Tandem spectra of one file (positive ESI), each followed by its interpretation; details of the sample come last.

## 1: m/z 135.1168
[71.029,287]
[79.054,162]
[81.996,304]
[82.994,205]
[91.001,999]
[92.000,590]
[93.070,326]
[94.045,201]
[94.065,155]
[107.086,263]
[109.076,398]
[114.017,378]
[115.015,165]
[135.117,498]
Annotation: Neutral losses: C2H4 to 107.086, C3H6 to 93.070, C4H8 to 79.054. Best ion formula, uncertain: C10H15+. Much of the strong signal is not assigned to this ion. Retention 7.9 min.

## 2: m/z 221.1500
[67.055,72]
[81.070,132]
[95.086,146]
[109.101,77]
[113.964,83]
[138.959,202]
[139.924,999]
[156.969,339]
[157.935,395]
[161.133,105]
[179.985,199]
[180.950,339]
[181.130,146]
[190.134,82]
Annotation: Fragments with one fitting formula: 109.101 C8H13+, 95.086 C7H11+, 81.070 C6H9+. No confident formula. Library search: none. Retention 7.9 min.

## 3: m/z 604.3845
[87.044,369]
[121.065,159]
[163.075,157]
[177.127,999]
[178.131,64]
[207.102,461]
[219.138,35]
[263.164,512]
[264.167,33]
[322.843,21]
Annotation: Likely Cc1cc(CCC(=O)OCCOCCOCCOC(=O)CCc2cc(C)c(O)c(C(C)(C)C)c2)cc(C(C)(C)C)c1O (C34H50O8, [M+NH4]+). Retention 7.9 min.
Candidates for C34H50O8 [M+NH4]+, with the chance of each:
- 85% Cc1cc(CCC(=O)OCCOCCOCCOC(=O)CCc2cc(C)c(O)c(C(C)(C)C)c2)cc(C(C)(C)C)c1O
- 15% none of these

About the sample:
Species: Mus musculus
Instrument: Q Exactive
Material: serum
Strain: C57BL/6N
Method: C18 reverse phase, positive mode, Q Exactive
Extract: methanol-water (4:1)
Title: ONR Primary - plasma
